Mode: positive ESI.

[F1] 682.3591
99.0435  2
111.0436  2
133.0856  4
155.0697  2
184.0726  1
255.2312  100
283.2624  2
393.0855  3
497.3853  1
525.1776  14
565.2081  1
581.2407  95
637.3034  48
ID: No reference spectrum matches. Formula: undetermined. Elutes at 17.6 min.

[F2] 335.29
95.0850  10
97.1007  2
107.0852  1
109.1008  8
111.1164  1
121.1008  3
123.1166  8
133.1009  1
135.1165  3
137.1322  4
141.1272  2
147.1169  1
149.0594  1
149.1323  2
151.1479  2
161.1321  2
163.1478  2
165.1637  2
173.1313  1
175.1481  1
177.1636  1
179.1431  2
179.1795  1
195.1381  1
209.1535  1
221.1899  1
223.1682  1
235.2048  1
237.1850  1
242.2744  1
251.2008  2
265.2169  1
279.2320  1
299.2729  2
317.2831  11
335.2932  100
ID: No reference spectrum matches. Formula: undetermined. By mass alone: 141.1272 C9H17O+, 135.1165 C10H15+, 133.1009 C10H13+, 123.1166 C9H15+, 121.1008 C9H13+, 111.1164 C8H15+, 109.1008 C8H13+, 107.0852 C8H11+, 97.1007 C7H13+, 95.0850 C7H11+. Elutes at 18.3 min.

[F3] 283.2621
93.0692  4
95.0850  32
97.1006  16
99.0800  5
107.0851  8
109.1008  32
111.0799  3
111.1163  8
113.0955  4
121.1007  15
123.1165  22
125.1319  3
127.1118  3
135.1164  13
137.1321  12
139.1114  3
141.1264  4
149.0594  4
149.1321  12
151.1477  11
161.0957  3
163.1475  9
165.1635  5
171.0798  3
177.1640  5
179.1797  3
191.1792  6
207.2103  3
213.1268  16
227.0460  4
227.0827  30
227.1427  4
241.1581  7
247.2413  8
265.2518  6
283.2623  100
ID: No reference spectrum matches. Formula: undetermined. By mass alone: 165.1635 C12H21+, 151.1477 C11H19+, 139.1114 C9H15O+, 137.1321 C10H17+, 127.1118 C8H15O+, 125.1319 C9H17+, 123.1165 C9H15+, 111.1163 C8H15+, 109.1008 C8H13+, 99.0800 C6H11O+, 97.1006 C7H13+, 95.0850 C7H11+. Elutes at 17.4 min.

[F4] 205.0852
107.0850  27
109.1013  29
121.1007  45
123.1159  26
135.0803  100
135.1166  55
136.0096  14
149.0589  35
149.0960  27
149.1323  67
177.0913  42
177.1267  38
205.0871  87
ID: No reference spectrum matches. Formula: undetermined. By mass alone: 149.0960 C10H13O+, 135.0803 C9H11O+, 109.1013 C8H13+, 107.0850 C8H11+. Elutes at 18.5 min.

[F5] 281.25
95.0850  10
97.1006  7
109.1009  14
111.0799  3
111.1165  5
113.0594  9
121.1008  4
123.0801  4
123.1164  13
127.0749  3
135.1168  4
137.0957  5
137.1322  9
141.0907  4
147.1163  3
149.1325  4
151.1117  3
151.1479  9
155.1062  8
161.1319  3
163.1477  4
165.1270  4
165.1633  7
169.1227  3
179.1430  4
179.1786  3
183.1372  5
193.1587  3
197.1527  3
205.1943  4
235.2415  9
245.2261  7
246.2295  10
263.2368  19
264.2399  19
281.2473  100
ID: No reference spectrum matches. Formula: undetermined. Elutes at 18.6 min.

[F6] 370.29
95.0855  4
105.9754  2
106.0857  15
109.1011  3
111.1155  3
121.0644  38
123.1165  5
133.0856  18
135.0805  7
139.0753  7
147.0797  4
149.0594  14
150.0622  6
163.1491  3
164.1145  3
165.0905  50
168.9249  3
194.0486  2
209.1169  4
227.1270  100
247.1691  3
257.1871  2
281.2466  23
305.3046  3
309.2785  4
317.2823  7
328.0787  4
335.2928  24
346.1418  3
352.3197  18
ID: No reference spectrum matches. Formula: undetermined. By mass alone: 139.0753 C8H11O2+, 135.0805 C9H11O+, 133.0856 C6H13O3+, 121.0644 C8H9O+, 106.0857 C4H12NO2+. Often a marker: 133.0856 (polyethylene glycol unit); isomers are possible. Elutes at 17.8 min.

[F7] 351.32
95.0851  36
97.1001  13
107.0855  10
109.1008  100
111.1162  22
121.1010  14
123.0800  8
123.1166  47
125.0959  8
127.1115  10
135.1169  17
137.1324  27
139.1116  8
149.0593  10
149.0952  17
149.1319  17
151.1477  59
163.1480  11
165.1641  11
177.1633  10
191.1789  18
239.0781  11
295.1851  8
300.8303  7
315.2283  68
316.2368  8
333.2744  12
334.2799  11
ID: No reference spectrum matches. Formula: undetermined. By mass alone: 151.1477 C11H19+, 149.1319 C11H17+, 139.1116 C9H15O+, 137.1324 C10H17+, 135.1169 C10H15+, 127.1115 C8H15O+, 125.0959 C8H13O+, 123.1166 C9H15+, 123.0800 C8H11O+, 121.1010 C9H13+, 111.1162 C8H15+, 109.1008 C8H13+, 107.0855 C8H11+, 97.1001 C7H13+, 95.0851 C7H11+. Elutes at 17.9 min.

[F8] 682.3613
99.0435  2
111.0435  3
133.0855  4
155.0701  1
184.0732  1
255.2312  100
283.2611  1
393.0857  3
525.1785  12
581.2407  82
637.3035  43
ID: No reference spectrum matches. Formula: undetermined. Elutes at 18.6 min.

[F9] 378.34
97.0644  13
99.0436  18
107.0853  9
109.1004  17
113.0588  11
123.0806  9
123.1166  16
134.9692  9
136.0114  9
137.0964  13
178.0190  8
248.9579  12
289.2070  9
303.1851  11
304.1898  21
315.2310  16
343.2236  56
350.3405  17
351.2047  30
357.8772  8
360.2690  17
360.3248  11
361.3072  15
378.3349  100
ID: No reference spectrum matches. Formula: undetermined. By mass alone: 137.0964 C9H13O+, 123.1166 C9H15+, 123.0806 C8H11O+, 109.1004 C8H13+, 107.0853 C8H11+, 99.0436 C5H7O2+, 97.0644 C6H9O+. Elutes at 18.4 min.

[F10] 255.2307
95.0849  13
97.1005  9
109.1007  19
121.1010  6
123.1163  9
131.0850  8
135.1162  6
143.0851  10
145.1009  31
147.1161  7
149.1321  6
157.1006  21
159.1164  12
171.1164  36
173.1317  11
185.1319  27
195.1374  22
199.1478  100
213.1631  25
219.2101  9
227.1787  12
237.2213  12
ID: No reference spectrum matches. Formula: undetermined. By mass alone: 123.1163 C9H15+, 109.1007 C8H13+, 97.1005 C7H13+, 95.0849 C7H11+. Elutes at 18.3 min.

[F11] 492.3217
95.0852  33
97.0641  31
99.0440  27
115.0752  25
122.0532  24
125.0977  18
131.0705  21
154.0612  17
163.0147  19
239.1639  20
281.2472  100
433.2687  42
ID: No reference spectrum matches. Formula: undetermined. By mass alone: 131.0705 C6H11O3+, 115.0752 C6H11O2+, 99.0440 C5H7O2+, 95.0852 C7H11+. Elutes at 19.3 min.

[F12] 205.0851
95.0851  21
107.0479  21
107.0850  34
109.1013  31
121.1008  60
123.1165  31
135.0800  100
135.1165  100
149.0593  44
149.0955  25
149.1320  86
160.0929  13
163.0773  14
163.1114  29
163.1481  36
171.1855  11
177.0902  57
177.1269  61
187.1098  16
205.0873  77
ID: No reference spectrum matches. Formula: undetermined. By mass alone: 149.0955 C10H13O+, 135.0800 C9H11O+, 121.1008 C9H13+, 109.1013 C8H13+, 107.0850 C8H11+, 95.0851 C7H11+. Elutes at 17.5 min.

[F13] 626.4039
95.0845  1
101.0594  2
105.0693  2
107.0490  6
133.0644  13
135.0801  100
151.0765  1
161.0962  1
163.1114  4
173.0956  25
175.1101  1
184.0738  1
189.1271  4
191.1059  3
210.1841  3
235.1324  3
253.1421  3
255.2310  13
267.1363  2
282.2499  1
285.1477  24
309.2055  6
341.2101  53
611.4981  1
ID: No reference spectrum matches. Formula: undetermined. By mass alone: 135.0801 C9H11O+, 107.0490 C7H7O+. Elutes at 17.9 min.

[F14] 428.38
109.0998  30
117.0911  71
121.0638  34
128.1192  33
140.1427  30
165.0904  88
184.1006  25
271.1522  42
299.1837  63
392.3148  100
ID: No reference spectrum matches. Formula: undetermined. By mass alone: 140.1427 C9H18N+, 117.0911 C6H13O2+. Elutes at 18.4 min.

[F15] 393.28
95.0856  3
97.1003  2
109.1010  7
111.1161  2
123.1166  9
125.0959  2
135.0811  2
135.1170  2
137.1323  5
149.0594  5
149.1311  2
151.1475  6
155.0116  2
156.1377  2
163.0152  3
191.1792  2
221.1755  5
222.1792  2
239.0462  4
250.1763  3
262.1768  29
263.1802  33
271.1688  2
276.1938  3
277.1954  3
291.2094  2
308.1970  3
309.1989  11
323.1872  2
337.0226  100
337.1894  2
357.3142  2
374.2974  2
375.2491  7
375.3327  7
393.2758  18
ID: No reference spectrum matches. Formula: undetermined. By mass alone: 151.1475 C11H19+, 123.1166 C9H15+, 109.1010 C8H13+. Elutes at 19.1 min.

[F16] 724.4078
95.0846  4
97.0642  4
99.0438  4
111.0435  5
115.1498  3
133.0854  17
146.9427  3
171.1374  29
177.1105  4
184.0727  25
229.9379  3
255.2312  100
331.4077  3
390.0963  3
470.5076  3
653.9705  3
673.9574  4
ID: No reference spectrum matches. Formula: undetermined. By mass alone: 171.1374 C10H19O2+, 133.0854 C6H13O3+, 111.0435 C6H7O2+. Often a marker: 133.0854 (polyethylene glycol unit); isomers are possible. Elutes at 17.5 min.

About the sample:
Source: Homo sapiens
Mass spectrometer: LTQ Orbitrap Velos
Preparation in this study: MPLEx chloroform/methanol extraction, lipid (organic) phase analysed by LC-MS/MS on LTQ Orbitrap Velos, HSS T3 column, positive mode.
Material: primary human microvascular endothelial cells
Treatment: icMERS-CoV infection
Time: 12 h
Method: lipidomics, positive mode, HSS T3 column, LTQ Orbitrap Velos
Extract: MPLEx chloroform phase (lipids)
Title: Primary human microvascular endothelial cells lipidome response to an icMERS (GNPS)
